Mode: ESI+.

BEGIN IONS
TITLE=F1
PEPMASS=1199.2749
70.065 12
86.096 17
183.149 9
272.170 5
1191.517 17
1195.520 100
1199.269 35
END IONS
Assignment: Small ions: 86.096 C5H12N+, 70.065 C4H8N+. RT = 592 s

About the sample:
Source: Montastraea cavernosa
MS platform: impact II
Preparation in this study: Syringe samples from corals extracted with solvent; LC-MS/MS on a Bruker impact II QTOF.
Health: apparently healthy
Material: coral syringe sample
Project: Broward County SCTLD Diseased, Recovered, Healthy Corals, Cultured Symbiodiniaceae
